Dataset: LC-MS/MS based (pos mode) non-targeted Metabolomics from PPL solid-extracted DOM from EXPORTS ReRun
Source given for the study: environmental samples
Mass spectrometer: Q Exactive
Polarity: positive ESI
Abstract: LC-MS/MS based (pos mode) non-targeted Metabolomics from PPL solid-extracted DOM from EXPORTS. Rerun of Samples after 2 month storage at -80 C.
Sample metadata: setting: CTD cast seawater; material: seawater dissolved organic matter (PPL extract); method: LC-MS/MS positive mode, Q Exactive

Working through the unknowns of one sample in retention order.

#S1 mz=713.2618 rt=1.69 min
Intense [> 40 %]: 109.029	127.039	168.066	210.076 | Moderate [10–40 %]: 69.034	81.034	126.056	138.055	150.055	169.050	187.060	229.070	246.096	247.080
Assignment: Tentative composition C28H45N2O19+.
Assigned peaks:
  m/z 210.076 C10H12NO4+
  m/z 187.060 C8H11O5+
  m/z 169.050 C8H9O4+
  m/z 168.066 C8H10NO3+
  m/z 150.055 C8H8NO2+
  m/z 138.055 C7H8NO2+
  m/z 127.039 C6H7O3+
  m/z 126.056 C6H8NO2+
  m/z 109.029 C6H5O2+
  m/z 81.034 C5H5O+
  m/z 69.034 C4H5O+

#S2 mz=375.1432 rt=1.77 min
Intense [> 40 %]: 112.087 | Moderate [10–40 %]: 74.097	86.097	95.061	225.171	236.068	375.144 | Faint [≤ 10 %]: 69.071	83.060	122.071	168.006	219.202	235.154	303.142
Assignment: Low-mass fragments fit 122.071 C6H8N3+, 112.087 C5H10N3+, 95.061 C5H7N2+, 86.097 C5H12N+, 74.097 C4H12N+.

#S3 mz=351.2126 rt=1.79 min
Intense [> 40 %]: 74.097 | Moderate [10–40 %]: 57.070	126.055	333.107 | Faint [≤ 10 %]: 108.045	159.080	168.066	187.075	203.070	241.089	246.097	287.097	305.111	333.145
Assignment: Low-mass fragments fit 126.055 C6H8NO2+, 74.097 C4H12N+, 57.070 C4H9+. Ranked ion formulas (unconfirmed): C15H31N2O7+ 0.28.

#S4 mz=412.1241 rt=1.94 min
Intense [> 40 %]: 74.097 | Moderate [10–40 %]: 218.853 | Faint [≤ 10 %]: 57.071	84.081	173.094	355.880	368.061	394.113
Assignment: Ranked ion formulas (unconfirmed): C18H22NO10+ 0.90. Under C18H22NO10+: fragments: 74.097 C4H12N+, 57.071 C4H9+.

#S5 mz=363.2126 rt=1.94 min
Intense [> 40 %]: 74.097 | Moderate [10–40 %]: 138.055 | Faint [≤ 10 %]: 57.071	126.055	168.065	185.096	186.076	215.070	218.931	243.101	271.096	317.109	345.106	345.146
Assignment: Low-mass fragments fit 138.055 C7H8NO2+, 74.097 C4H12N+. Ranked ion formulas (unconfirmed): C16H31N2O7+ 0.20.

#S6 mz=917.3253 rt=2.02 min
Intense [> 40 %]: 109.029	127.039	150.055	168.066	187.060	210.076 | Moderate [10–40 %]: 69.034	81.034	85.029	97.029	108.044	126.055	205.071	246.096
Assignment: C36H57N2O25+; most likely C36H56N2O25 as [M+H]+. No structure assigned.
Assigned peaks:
  m/z 210.076 C10H12NO4+
  m/z 205.071 C8H13O6+
  m/z 187.060 C8H11O5+
  m/z 168.066 C8H10NO3+
  m/z 150.055 C8H8NO2+
  m/z 127.039 C6H7O3+
  m/z 126.055 C6H8NO2+
  m/z 109.029 C6H5O2+
  m/z 108.044 C6H6NO+
  m/z 97.029 C5H5O2+
  m/z 85.029 C4H5O2+
  m/z 81.034 C5H5O+
  m/z 69.034 C4H5O+

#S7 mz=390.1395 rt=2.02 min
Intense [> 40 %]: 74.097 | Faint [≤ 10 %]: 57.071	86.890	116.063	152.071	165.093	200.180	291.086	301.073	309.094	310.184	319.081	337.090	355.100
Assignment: Tentative composition C16H24NO10+. Another ion of the same compound would help confirm this.
Assigned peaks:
  m/z 291.086 C15H15O6+
  m/z 152.071 C8H10NO2+
  m/z 74.097 C4H12N+
  m/z 57.071 C4H9+

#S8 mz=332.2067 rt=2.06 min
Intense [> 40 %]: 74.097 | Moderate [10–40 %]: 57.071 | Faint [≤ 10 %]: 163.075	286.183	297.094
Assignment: Ranked ion formulas (unconfirmed): C16H30NO6+ 0.71. Under C16H30NO6+: peaks explained: 74.097 C4H12N+, 57.071 C4H9+.

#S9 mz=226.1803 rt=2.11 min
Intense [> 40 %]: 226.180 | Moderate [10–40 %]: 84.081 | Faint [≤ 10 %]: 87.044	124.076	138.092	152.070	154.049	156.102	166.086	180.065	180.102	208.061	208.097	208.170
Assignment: Tentative composition C13H24NO2+.
Assigned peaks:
  m/z 226.180 C13H24NO2+ (precursor)
  m/z 208.170 C13H22NO+
  m/z 138.092 C8H12NO+
  m/z 124.076 C7H10NO+
  m/z 87.044 C4H7O2+
  m/z 84.081 C5H10N+

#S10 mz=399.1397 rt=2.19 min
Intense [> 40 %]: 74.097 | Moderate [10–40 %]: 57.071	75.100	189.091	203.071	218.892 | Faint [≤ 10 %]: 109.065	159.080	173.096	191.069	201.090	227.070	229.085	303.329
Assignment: Low-mass fragments fit 159.080 C11H11O+, 109.065 C7H9O+, 74.097 C4H12N+.

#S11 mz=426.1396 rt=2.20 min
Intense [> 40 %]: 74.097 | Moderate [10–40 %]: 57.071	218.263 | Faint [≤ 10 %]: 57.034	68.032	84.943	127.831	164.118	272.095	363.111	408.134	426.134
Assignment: Low-mass fragments fit 74.097 C4H12N+. Ranked ion formulas (unconfirmed): C19H24NO10+ 0.30; C23H25ClN3OS+ 0.10.

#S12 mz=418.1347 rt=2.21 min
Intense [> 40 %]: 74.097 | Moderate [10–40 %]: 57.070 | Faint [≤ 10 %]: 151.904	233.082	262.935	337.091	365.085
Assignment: Low-mass fragments fit 74.097 C4H12N+, 57.070 C4H9+.

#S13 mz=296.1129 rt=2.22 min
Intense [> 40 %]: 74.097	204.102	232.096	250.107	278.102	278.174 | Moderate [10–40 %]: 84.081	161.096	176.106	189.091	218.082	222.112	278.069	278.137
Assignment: C14H18NO6+; most likely C14H17NO6 as [M+H]+. No structure assigned.
Assigned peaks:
  m/z 278.102 C14H16NO5+
  m/z 250.107 C13H16NO4+
  m/z 222.112 C12H16NO3+
  m/z 218.082 C12H12NO3+
  m/z 204.102 C12H14NO2+
  m/z 189.091 C12H13O2+
  m/z 161.096 C11H13O+
  m/z 84.081 C5H10N+
  m/z 74.097 C4H12N+

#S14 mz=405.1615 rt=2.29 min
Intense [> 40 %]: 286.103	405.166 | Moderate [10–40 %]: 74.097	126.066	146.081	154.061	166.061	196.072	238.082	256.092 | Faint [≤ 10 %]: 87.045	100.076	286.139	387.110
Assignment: Low-mass fragments fit 154.061 C6H8N3O2+, 146.081 C6H12NO3+, 100.076 C5H10NO+, 87.045 C4H7O2+, 74.097 C4H12N+. Ranked ion formulas (unconfirmed): C15H25N4O9+ 0.14.

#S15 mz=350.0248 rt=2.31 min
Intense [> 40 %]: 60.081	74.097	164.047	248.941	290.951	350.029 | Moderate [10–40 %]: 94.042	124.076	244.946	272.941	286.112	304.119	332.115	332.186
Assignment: Precursor loses C3H9N to 290.951. Low-mass fragments fit 124.076 C7H10NO+, 74.097 C4H12N+.

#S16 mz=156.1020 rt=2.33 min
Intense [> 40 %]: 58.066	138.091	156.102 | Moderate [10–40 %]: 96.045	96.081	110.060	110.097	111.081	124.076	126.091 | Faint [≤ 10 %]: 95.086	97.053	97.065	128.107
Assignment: C8H14NO2+; most likely C8H13NO2 as [M+H]+. No structure assigned.
Assigned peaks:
  m/z 156.102 C8H14NO2+ (precursor)
  m/z 138.091 C8H12NO+
  m/z 128.107 C7H14NO+
  m/z 126.091 C7H12NO+
  m/z 124.076 C7H10NO+
  m/z 111.081 C7H11O+
  m/z 110.097 C7H12N+
  m/z 110.060 C6H8NO+
  m/z 97.065 C6H9O+
  m/z 96.081 C6H10N+
  m/z 96.045 C5H6NO+
  m/z 95.086 C7H11+
  m/z 58.066 C3H8N+

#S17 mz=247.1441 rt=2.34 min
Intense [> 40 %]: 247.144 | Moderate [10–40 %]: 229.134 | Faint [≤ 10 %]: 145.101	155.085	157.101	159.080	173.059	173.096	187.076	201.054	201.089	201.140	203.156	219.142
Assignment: Composition C14H19N2O2+; not identified further. A better scan would help confirm this.
Assigned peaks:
  m/z 247.144 C14H19N2O2+ (precursor)
  m/z 229.134 C14H17N2O+
  m/z 203.156 C13H19N2+
  m/z 201.140 C13H17N2+
  m/z 187.076 C12H11O2+
  m/z 173.096 C12H13O+
  m/z 173.059 C11H9O2+
  m/z 159.080 C11H11O+
  m/z 157.101 C12H13+
  m/z 155.085 C12H11+
  m/z 145.101 C11H13+

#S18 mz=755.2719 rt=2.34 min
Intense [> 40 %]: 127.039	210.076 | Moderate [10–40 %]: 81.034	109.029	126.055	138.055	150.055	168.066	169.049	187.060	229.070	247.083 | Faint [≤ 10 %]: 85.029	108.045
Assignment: Tentative composition C30H47N2O20+.
Assigned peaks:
  m/z 210.076 C10H12NO4+
  m/z 187.060 C8H11O5+
  m/z 169.049 C8H9O4+
  m/z 168.066 C8H10NO3+
  m/z 150.055 C8H8NO2+
  m/z 138.055 C7H8NO2+
  m/z 127.039 C6H7O3+
  m/z 126.055 C6H8NO2+
  m/z 109.029 C6H5O2+
  m/z 108.045 C6H6NO+
  m/z 85.029 C4H5O2+
  m/z 81.034 C5H5O+

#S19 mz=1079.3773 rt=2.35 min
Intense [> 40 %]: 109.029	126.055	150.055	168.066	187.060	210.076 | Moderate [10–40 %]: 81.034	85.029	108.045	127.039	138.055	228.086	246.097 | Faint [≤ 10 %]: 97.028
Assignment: Low-mass fragments fit 168.066 C8H10NO3+, 150.055 C8H8NO2+, 127.039 C6H7O3+, 126.055 C6H8NO2+, 109.029 C6H5O2+, 108.045 C6H6NO+, 97.028 C5H5O2+, 85.029 C4H5O2+, 81.034 C5H5O+.

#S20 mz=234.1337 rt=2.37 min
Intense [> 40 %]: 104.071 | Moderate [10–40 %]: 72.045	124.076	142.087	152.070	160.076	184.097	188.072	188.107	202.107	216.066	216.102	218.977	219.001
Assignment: C10H20NO5+; most likely C10H19NO5 as [M+H]+. No structure assigned.

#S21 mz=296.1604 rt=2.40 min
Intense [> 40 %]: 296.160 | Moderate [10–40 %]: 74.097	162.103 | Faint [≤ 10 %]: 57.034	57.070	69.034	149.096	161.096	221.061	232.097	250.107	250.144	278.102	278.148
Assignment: Tentative composition C14H22N3O4+. Another ion of the same compound would help confirm this.
Assigned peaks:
  m/z 296.160 C14H22N3O4+ (precursor)
  m/z 232.097 C13H14NO3+
  m/z 162.103 C9H12N3+
  m/z 74.097 C4H12N+
  m/z 69.034 C4H5O+
  m/z 57.070 C4H9+

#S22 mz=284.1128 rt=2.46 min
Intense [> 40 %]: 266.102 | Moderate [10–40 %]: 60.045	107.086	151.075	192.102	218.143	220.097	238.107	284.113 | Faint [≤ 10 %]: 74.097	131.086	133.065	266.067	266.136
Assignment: C13H18NO6+; most likely C13H17NO6 as [M+H]+. No structure assigned.
Assigned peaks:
  m/z 284.113 C13H18NO6+ (precursor)
  m/z 238.107 C12H16NO4+
  m/z 220.097 C12H14NO3+
  m/z 192.102 C11H14NO2+
  m/z 151.075 C9H11O2+
  m/z 133.065 C9H9O+
  m/z 131.086 C10H11+
  m/z 107.086 C8H11+
  m/z 74.097 C4H12N+
  m/z 60.045 C2H6NO+

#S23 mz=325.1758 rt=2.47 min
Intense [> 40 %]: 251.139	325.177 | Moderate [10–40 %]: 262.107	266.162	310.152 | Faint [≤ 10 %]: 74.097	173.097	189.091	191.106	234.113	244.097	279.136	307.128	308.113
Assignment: Probably not a sample metabolite as such: calcium adduct ion, CaC10H29N4O5+.

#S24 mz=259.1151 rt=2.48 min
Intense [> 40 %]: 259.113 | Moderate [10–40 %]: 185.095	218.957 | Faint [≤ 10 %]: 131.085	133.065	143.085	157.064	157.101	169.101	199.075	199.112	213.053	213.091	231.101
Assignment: No confident match or formula.

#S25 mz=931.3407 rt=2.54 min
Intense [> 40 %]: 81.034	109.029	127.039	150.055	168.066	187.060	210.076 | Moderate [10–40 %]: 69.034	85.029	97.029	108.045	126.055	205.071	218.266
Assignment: Low-mass fragments fit 168.066 C8H10NO3+, 150.055 C8H8NO2+, 127.039 C6H7O3+, 126.055 C6H8NO2+, 109.029 C6H5O2+, 108.045 C6H6NO+, 97.029 C5H5O2+, 85.029 C4H5O2+, 81.034 C5H5O+.

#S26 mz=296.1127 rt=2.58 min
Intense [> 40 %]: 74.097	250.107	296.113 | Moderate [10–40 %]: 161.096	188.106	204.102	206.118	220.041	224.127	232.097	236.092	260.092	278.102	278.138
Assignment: Composition C14H18NO6+; not identified further.

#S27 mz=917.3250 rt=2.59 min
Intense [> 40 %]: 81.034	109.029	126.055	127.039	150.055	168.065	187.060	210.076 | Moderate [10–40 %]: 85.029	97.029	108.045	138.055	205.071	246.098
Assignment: C36H57N2O25+; most likely C36H56N2O25 as [M+H]+. No structure assigned.
Assigned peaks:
  m/z 246.098 C10H16NO6+
  m/z 210.076 C10H12NO4+
  m/z 205.071 C8H13O6+
  m/z 187.060 C8H11O5+
  m/z 168.065 C8H10NO3+
  m/z 150.055 C8H8NO2+
  m/z 138.055 C7H8NO2+
  m/z 127.039 C6H7O3+
  m/z 126.055 C6H8NO2+
  m/z 109.029 C6H5O2+
  m/z 108.045 C6H6NO+
  m/z 97.029 C5H5O2+
  m/z 85.029 C4H5O2+
  m/z 81.034 C5H5O+

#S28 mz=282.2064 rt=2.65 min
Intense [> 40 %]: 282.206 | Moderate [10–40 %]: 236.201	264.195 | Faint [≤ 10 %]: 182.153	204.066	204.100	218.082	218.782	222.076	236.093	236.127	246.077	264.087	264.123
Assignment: Composition C16H28NO3+; not identified further. A better scan would help confirm this.

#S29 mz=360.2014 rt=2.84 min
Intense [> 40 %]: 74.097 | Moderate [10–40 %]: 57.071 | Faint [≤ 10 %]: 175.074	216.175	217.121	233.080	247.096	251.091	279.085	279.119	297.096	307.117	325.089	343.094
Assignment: Low-mass fragments fit 74.097 C4H12N+. Ranked ion formulas (unconfirmed): C17H30NO7+ 0.15.
